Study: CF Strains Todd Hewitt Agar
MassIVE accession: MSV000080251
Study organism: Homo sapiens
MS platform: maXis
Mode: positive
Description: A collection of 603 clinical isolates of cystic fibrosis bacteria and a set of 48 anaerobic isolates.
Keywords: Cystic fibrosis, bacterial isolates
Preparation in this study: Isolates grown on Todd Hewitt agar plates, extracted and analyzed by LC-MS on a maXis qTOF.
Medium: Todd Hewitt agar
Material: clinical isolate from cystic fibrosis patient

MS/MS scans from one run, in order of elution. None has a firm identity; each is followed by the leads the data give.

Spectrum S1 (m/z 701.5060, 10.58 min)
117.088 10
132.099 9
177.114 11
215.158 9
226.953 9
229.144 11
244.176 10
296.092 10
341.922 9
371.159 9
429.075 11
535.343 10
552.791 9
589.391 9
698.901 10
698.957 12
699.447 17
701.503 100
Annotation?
Ion formula probably C39H74O8P+. Another ion of the same compound would help confirm this.

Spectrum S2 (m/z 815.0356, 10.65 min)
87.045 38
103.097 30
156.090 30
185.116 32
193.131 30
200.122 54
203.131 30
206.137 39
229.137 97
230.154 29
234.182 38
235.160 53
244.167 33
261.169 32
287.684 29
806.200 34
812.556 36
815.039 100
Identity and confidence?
Low-mass fragments fit 103.097 C3H11N4+, 87.045 C4H7O2+.

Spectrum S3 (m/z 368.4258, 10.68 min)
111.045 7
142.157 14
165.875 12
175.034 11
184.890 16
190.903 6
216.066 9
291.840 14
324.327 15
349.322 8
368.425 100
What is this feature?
Ion formula probably C25H54N+.

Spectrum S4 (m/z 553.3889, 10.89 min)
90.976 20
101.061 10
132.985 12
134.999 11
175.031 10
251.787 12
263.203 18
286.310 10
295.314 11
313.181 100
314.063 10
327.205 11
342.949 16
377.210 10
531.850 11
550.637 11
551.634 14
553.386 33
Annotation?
Ion formula probably C33H54NaO5+. A better scan would help confirm this.

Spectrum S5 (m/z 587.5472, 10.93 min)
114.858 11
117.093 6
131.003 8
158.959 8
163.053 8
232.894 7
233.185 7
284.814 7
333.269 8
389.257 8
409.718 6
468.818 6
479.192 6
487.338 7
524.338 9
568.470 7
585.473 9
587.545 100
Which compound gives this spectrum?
Ion formula probably C36H72N2NaO2+. Another ion of the same compound would help confirm this.

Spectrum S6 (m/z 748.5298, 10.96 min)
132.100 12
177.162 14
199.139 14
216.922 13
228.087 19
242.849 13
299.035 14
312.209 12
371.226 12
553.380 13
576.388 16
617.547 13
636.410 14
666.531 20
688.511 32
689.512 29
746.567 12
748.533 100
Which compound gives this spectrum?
Ion formula probably C41H75NNaO9+. Another ion of the same compound would help confirm this. Confidence 0.55.
Assigned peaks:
228.087: C10H14NO5+
371.226: C16H35O9+
576.388: C31H55NNaO7+
636.410: C33H59NNaO9+
688.511: C39H71NNaO7+ (loss of C2H4O2)
748.533: C41H75NNaO9+ (precursor)

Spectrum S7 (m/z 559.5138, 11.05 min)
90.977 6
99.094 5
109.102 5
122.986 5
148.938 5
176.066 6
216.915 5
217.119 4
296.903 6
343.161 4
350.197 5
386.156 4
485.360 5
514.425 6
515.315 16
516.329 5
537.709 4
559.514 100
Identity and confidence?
Ion formula probably C34H68N2NaO2+. Another ion of the same compound would help confirm this.

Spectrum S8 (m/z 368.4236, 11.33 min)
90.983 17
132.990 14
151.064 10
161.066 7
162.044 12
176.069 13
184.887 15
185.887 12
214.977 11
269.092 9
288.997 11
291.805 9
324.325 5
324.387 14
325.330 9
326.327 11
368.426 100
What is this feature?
Ion formula probably C25H54N+. A better scan would help confirm this. Much of the strong signal is not assigned to this ion.

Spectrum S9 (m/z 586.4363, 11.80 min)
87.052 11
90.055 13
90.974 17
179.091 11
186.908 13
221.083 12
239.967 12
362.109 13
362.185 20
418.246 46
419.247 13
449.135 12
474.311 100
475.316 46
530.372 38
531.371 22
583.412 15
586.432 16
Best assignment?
Ion formula probably C38H56N3O2+. Confidence 0.72.
Assigned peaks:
90.055: C3H8NO2+
362.185: C22H24N3O2+
418.246: C26H32N3O2+
474.311: C30H40N3O2+
530.372: C34H48N3O2+ (loss of C4H8)
586.432: C38H56N3O2+ (precursor)

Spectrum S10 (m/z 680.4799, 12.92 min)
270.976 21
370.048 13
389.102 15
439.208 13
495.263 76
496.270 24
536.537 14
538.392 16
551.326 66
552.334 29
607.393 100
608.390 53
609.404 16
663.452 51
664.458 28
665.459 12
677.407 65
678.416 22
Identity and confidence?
Ion formula probably C42H67NO4P+. Likely class: Organic phosphoric acids and derivatives. Confidence 0.58.
Assigned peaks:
495.263: C30H40O4P+
551.326: C34H48O4P+
607.393: C38H56O4P+ (loss of C4H11N)
608.390: C37H55NO4P+ (loss of C5H12)
609.404: C38H58O4P+ (loss of C4H9N)
663.452: C42H64O4P+ (loss of NH3)

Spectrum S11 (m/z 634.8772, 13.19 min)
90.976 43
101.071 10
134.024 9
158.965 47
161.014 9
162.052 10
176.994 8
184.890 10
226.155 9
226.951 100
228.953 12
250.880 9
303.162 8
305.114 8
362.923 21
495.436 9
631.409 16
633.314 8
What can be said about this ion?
Reads as inorganic or metal-containing ion. A better scan would help confirm this. Confidence 0.78.

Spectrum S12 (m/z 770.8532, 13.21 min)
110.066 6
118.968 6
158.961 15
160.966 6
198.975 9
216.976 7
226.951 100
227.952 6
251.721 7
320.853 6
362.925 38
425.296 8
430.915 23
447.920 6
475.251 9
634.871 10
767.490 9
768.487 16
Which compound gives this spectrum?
Likely salt cluster ion: C11H7O18F6Na10+. A better scan would help confirm this. Confidence 0.88.
